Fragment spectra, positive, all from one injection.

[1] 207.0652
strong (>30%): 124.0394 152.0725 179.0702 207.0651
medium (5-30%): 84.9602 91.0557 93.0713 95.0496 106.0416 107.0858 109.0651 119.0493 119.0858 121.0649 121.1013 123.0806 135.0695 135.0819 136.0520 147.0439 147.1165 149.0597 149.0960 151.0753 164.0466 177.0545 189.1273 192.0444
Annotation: Ion formula probably C11H11O4+. Retention time: 247 s.

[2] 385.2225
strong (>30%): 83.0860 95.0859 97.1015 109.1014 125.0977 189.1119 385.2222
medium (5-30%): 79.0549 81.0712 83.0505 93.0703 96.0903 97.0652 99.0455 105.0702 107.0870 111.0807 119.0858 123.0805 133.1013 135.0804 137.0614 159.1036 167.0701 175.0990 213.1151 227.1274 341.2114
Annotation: Ion formula probably C20H33O7+. This ion alone may not settle the call. Retention time: 246 s.
Peak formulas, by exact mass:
- 79.0549: C6H7+
- 83.0860: C6H11+
- 93.0703: C7H9+
- 95.0859: C7H11+
- 97.0652: C6H9O+
- 97.1015: C7H13+
- 105.0702: C8H9+
- 109.1014: C8H13+
- 111.0807: C7H11O+
- 119.0858: C9H11+
- 123.0805: C8H11O+
- 133.1013: C10H13+
- 135.0804: C9H11O+
- 167.0701: C9H11O3+
- 189.1119: C9H17O4+
- 227.1274: C12H19O4+
- 385.2222: C20H33O7+ (precursor)

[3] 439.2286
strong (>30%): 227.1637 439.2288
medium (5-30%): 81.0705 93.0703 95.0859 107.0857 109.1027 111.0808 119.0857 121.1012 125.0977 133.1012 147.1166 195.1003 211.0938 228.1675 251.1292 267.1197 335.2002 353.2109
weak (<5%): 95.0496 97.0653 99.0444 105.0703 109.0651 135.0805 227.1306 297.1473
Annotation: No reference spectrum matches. No confident formula. Small ions: 147.1166 C11H15+, 135.0805 C9H11O+, 133.1012 C10H13+, 119.0857 C9H11+, 111.0808 C7H11O+, 109.0651 C7H9O+, 107.0857 C8H11+, 105.0703 C8H9+, 99.0444 C5H7O2+, 97.0653 C6H9O+, 95.0859 C7H11+, 95.0496 C6H7O+, 93.0703 C7H9+, 81.0705 C6H9+. Retention time: 256 s.

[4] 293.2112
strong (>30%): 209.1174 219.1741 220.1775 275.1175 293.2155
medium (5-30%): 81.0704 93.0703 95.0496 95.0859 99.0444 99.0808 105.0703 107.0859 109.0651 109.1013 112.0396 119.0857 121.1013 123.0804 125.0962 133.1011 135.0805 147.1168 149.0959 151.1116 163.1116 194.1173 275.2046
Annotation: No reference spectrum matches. No confident formula. Small ions: 147.1168 C11H15+, 135.0805 C9H11O+, 133.1011 C10H13+, 125.0962 C8H13O+, 123.0804 C8H11O+, 119.0857 C9H11+, 109.1013 C8H13+, 109.0651 C7H9O+, 107.0859 C8H11+, 105.0703 C8H9+, 99.0808 C6H11O+, 99.0444 C5H7O2+, 95.0859 C7H11+, 95.0496 C6H7O+, 93.0703 C7H9+, 81.0704 C6H9+. Retention time: 245 s.

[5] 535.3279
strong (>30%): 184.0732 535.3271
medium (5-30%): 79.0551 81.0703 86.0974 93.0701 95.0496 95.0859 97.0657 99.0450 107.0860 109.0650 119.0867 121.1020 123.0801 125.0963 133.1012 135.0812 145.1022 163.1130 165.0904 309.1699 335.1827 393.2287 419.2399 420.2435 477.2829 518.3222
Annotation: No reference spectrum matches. No confident formula. Small ions: 135.0812 C9H11O+, 133.1012 C10H13+, 125.0963 C8H13O+, 109.0650 C7H9O+, 107.0860 C8H11+, 95.0859 C7H11+, 95.0496 C6H7O+, 93.0701 C7H9+, 81.0703 C6H9+. Retention time: 256 s.

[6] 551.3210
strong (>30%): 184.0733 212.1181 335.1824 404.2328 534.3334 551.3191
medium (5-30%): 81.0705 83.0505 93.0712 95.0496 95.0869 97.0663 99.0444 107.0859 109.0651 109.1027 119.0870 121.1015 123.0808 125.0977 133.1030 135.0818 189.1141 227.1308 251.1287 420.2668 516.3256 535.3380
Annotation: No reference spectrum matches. No confident formula. Small ions: 123.0808 C8H11O+, 109.0651 C7H9O+, 107.0859 C8H11+, 99.0444 C5H7O2+, 95.0496 C6H7O+, 81.0705 C6H9+. Retention time: 250 s.

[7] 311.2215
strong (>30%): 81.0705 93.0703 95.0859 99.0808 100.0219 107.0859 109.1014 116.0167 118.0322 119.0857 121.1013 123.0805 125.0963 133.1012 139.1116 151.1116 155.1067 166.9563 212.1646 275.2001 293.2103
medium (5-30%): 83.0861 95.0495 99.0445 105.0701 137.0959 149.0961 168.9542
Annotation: Ion formula probably C18H31O4+. Retention time: 251 s.
Peak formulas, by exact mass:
- 81.0705: C6H9+
- 83.0861: C6H11+
- 93.0703: C7H9+
- 95.0495: C6H7O+
- 95.0859: C7H11+
- 99.0445: C5H7O2+
- 99.0808: C6H11O+
- 105.0701: C8H9+
- 107.0859: C8H11+
- 109.1014: C8H13+
- 119.0857: C9H11+
- 123.0805: C8H11O+
- 125.0963: C8H13O+
- 133.1012: C10H13+
- 137.0959: C9H13O+
- 139.1116: C9H15O+
- 149.0961: C10H13O+
- 151.1116: C10H15O+
- 155.1067: C9H15O2+
- 275.2001: C18H27O2+ loss of 2 H2O
- 293.2103: C18H29O3+ loss of H2O

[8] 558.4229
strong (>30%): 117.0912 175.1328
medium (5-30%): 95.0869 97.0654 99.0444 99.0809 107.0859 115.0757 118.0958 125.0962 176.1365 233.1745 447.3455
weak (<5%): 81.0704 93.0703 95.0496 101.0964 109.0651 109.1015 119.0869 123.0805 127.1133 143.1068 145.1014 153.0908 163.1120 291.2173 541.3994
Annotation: [M+NH4]+ of C27H56O10, probably PPG (9), CC(O)COC(C)COC(C)COC(C)COC(C)COC(C)COC(C)COC(C)COC(C)CO. Retention time: 252 s.
Peak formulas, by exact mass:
- 81.0704: C6H9+
- 93.0703: C7H9+
- 95.0496: C6H7O+
- 97.0654: C6H9O+
- 99.0444: C5H7O2+
- 99.0809: C6H11O+
- 101.0964: C6H13O+
- 107.0859: C8H11+
- 109.0651: C7H9O+
- 109.1015: C8H13+
- 115.0757: C6H11O2+
- 117.0912: C6H13O2+
- 123.0805: C8H11O+
- 125.0962: C8H13O+
- 175.1328: C9H19O3+
- 233.1745: C12H25O4+
Possible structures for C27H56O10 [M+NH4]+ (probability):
- PPG (9), CC(O)COC(C)COC(C)COC(C)COC(C)COC(C)COC(C)COC(C)COC(C)CO: 0.82
- something else: 0.18

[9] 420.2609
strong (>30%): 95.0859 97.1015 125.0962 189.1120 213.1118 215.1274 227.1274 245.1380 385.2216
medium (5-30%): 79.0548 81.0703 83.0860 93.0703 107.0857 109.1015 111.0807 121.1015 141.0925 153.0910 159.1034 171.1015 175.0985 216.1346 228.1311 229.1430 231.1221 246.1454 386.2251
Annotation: Ion formula probably C20H38NO8+. Retention time: 244 s.
Peak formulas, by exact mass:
- 79.0548: C6H7+
- 81.0703: C6H9+
- 83.0860: C6H11+
- 93.0703: C7H9+
- 95.0859: C7H11+
- 97.1015: C7H13+
- 107.0857: C8H11+
- 109.1015: C8H13+
- 111.0807: C7H11O+
- 125.0962: C8H13O+
- 153.0910: C9H13O2+
- 159.1034: C11H13N+•
- 171.1015: C9H15O3+
- 175.0985: C11H13NO+•
- 189.1120: C9H17O4+
- 213.1118: C11H17O4+
- 215.1274: C11H19O4+
- 227.1274: C12H19O4+
- 229.1430: C12H21O4+
- 231.1221: C11H19O5+
- 245.1380: C12H21O5+
- 385.2216: C20H33O7+ loss of H2O + NH3

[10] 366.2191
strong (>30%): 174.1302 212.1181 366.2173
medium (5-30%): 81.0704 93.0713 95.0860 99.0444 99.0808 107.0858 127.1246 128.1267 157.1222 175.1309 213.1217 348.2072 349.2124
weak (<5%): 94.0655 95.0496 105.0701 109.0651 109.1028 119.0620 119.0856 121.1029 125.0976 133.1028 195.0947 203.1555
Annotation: Ion formula probably C22H28N3O2+. Retention time: 250 s.
Peak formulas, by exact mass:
- 81.0704: C6H9+
- 94.0655: C6H8N+
- 95.0496: C6H7O+
- 95.0860: C7H11+
- 99.0444: C5H7O2+
- 99.0808: C6H11O+
- 105.0701: C8H9+
- 107.0858: C8H11+
- 109.0651: C7H9O+
- 119.0856: C9H11+
- 157.1222: C9H17O2+
- 212.1181: C13H14N3+
- 348.2072: C22H26N3O+ loss of H2O
- 366.2173: C22H28N3O2+ (precursor)

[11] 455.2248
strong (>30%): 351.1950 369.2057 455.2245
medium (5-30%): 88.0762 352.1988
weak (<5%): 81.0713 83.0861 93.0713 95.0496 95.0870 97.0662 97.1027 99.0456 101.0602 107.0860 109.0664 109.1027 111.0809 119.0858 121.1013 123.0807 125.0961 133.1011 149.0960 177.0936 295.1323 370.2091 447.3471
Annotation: Composition C21H36NaO9+; not identified further. A better scan would help confirm this. Retention time: 245 s.

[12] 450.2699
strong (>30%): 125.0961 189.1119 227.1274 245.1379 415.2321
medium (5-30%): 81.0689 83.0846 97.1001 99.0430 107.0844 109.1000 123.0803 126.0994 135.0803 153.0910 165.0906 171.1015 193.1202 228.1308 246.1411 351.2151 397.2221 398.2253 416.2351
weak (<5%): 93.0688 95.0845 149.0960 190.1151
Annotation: Ion formula probably C21H40NO9+. Retention time: 246 s.
Peak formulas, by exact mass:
- 81.0689: C6H9+
- 123.0803: C8H11O+
- 125.0961: C8H13O+
- 135.0803: C9H11O+
- 149.0960: C10H13O+
- 153.0910: C9H13O2+
- 165.0906: C10H13O2+
- 171.1015: C9H15O3+
- 189.1119: C9H17O4+
- 227.1274: C12H19O4+
- 245.1379: C12H21O5+
- 397.2221: C21H33O7+ loss of 2 H2O + NH3
- 415.2321: C21H35O8+ loss of H2O + NH3

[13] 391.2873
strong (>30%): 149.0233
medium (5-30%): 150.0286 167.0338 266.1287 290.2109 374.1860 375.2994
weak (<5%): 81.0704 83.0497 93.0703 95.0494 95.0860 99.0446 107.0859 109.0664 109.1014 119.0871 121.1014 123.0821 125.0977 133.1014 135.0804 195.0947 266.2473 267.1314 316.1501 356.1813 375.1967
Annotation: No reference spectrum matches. Formula candidates: C21H43O4S+, score 0.20. Retention time: 254 s.

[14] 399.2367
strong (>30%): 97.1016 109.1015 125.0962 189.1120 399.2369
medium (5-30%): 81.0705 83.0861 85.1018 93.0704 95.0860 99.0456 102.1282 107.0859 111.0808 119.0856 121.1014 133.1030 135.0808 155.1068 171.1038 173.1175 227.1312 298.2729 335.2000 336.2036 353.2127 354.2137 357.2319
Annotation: C21H35O7+; most likely C21H34O7 as [M+H]+. No structure assigned. Retention time: 255 s.
Peak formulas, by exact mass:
- 81.0705: C6H9+
- 83.0861: C6H11+
- 85.1018: C6H13+
- 93.0704: C7H9+
- 95.0860: C7H11+
- 97.1016: C7H13+
- 107.0859: C8H11+
- 109.1015: C8H13+
- 111.0808: C7H11O+
- 119.0856: C9H11+
- 125.0962: C8H13O+
- 135.0808: C9H11O+
- 155.1068: C9H15O2+
- 173.1175: C9H17O3+
- 189.1120: C9H17O4+
- 399.2369: C21H35O7+ (precursor)

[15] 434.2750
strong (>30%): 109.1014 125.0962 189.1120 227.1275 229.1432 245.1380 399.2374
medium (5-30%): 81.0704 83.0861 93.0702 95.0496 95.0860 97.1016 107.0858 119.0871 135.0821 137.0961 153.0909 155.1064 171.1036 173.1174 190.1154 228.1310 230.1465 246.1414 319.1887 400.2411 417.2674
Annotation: C21H40NO8+; most likely C21H36O8 as [M+NH4]+. No structure assigned. Retention time: 257 s.
Peak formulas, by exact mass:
- 81.0704: C6H9+
- 83.0861: C6H11+
- 93.0702: C7H9+
- 95.0496: C6H7O+
- 95.0860: C7H11+
- 97.1016: C7H13+
- 107.0858: C8H11+
- 109.1014: C8H13+
- 125.0962: C8H13O+
- 137.0961: C9H13O+
- 153.0909: C9H13O2+
- 155.1064: C9H15O2+
- 171.1036: C12H13N+•
- 173.1174: C9H17O3+
- 189.1120: C9H17O4+
- 227.1275: C12H19O4+
- 229.1432: C12H21O4+
- 245.1380: C12H21O5+
- 399.2374: C21H35O7+ loss of H2O + NH3

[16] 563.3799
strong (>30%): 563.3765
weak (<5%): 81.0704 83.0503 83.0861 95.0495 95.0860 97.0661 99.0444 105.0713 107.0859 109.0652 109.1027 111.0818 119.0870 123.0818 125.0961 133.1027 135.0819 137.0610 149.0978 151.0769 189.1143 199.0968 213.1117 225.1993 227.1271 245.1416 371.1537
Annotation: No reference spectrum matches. No confident formula. Small ions: 125.0961 C8H13O+, 109.0652 C7H9O+, 107.0859 C8H11+, 99.0444 C5H7O2+, 95.0860 C7H11+, 95.0495 C6H7O+, 83.0861 C6H11+, 81.0704 C6H9+. Retention time: 253 s.

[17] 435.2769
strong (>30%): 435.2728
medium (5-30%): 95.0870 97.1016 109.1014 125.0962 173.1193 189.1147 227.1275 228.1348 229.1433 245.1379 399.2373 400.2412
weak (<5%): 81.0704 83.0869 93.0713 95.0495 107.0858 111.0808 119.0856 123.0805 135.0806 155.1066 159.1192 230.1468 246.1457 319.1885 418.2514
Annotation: Ion formula probably C21H40NO8+. The selected precursor is its M+1 isotope peak. Retention time: 257 s.

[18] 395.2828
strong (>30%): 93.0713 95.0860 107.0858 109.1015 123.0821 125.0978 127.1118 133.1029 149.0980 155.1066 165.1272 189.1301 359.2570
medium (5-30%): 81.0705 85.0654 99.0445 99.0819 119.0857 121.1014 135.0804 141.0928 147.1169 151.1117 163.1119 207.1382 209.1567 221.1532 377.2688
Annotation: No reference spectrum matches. No confident formula. Small ions: 163.1119 C11H15O+, 155.1066 C9H15O2+, 151.1117 C10H15O+, 147.1169 C11H15+, 135.0804 C9H11O+, 127.1118 C8H15O+, 119.0857 C9H11+, 109.1015 C8H13+, 107.0858 C8H11+, 99.0445 C5H7O2+, 95.0860 C7H11+, 85.0654 C5H9O+, 81.0705 C6H9+. Retention time: 246 s.

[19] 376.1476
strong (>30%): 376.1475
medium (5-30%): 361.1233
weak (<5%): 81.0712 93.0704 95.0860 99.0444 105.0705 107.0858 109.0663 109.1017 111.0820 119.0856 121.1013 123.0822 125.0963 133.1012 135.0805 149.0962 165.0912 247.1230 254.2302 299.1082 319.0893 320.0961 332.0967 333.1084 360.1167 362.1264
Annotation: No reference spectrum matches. Formula candidates: C21H24ClFNO2+, score 0.25. Small ions: 149.0962 C10H13O+, 135.0805 C9H11O+, 133.1012 C10H13+, 125.0963 C8H13O+, 119.0856 C9H11+, 109.1017 C8H13+, 107.0858 C8H11+, 105.0705 C8H9+, 99.0444 C5H7O2+, 95.0860 C7H11+, 93.0704 C7H9+. Retention time: 241 s.

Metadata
Organism listed for the study: Bike
MS platform: Q Exactive
Study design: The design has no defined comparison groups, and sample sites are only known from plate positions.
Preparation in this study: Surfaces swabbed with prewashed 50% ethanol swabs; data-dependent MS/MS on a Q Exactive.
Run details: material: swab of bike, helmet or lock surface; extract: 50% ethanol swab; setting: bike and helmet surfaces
Data set: Wide MS Course Human Habitat Group 1
Repository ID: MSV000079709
